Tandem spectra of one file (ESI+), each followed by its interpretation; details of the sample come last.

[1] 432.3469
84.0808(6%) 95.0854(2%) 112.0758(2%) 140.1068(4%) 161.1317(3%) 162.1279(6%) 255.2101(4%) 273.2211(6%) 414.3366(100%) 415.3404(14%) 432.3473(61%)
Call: Losses from the precursor: H2O to 414.3366. Main product ions: 414.3366 C27H44NO2+, 162.1279 C11H16N+, 84.0808 C5H10N+. Tentatively CC1CNC2C(C)C3C(CC4C5CCC6CC(O)CCC6(C)C5CCC43C)OC2(O)C1 or a related isomer (C27H45NO3, [M+H]+). Observed at 4.5 min.
Candidates for C27H45NO3 [M+H]+, with the chance of each: CC1CNC2C(C)C3C(CC4C5CCC6CC(O)CCC6(C)C5CCC43C)OC2(O)C1, p=0.35 | CC1CNC2(CC1O)OC1CC3C4CCC5CC(O)CCC5(C)C4CCC3(C)C1C2C, p=0.06 | Peimine, CC1CCC2N(C1)CC1C3CC4C(CC(O)C5CC(O)CCC54C)C3CCC1C2(C)O, p=0.03 | other, p=0.56

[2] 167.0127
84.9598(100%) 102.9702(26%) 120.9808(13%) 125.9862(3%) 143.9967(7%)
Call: Reads as inorganic or metal-containing ion. Observed at 4.6 min.

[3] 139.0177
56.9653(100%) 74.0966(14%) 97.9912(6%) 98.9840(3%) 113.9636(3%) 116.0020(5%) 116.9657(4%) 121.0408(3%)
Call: Reads as inorganic or metal-containing ion. Observed at 4.7 min.

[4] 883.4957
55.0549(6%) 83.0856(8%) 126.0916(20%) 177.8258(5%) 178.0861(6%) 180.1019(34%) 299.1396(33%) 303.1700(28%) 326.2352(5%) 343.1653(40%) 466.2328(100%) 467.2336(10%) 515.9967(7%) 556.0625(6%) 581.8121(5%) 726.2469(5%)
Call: Low-mass fragments fit 126.0916 C7H12NO+, 83.0856 C6H11+, 55.0549 C4H7+. Observed at 4.7 min.

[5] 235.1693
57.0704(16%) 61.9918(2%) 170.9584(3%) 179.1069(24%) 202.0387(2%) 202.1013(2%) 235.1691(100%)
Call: Losses from the precursor: C4H8 to 179.1069. Fragment formulas: 179.1069 C11H15O2+, 57.0704 C4H9+. Tentatively 3,5-Ditert-butyl-4-hydroxybenzaldehyde, CC(C)(C)c1cc(C=O)cc(C(C)(C)C)c1O (C15H22O2, [M+H]+). Observed at 4.5 min.
Candidates for C15H22O2 [M+H]+, with the chance of each: 3,5-Ditert-butyl-4-hydroxybenzaldehyde, CC(C)(C)c1cc(C=O)cc(C(C)(C)C)c1O, p=0.69 | 3,5-Di-tert-butylsalicylaldehyde, CC(C)(C)c1cc(C=O)c(O)c(C(C)(C)C)c1, p=0.19 | 3,5-Di-tert-butylbenzoic acid, CC(C)(C)c1cc(C(=O)O)cc(C(C)(C)C)c1, p=0.03 | other, p=0.09

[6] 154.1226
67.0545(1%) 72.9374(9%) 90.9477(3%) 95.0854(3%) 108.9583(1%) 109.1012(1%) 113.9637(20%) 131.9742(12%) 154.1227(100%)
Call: Peaks explained: 95.0854 C7H11+, 67.0545 C5H7+. The ion is C9H16NO+. Observed at 4.6 min.

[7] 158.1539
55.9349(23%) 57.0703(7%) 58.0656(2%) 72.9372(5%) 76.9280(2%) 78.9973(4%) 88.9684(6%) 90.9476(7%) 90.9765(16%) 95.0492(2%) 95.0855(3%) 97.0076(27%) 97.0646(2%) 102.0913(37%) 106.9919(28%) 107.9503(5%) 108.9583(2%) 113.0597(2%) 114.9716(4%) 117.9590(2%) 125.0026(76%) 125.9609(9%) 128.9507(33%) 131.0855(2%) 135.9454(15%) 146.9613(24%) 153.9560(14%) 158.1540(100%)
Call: Losses from the precursor: C4H8 to 102.0913. Fragment formulas: 102.0913 C5H12NO+, 57.0703 C4H9+. Likely formula C9H19NO ([M+H]+, ion C9H20NO+). Much of the strong signal is not assigned to this ion. Observed at 4.5 min.

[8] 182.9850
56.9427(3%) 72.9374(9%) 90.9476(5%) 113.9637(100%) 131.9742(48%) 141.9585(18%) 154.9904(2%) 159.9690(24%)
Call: Reads as inorganic or metal-containing ion. Observed at 4.7 min.

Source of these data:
Species: Homo sapiens
Instrument: Q Exactive
Method: C18 RP UHPLC positive, Q Exactive
Treatment: stored in buffer
Material: stool
Dataset: Neurogerm Core buffer-stored samples.
Accession: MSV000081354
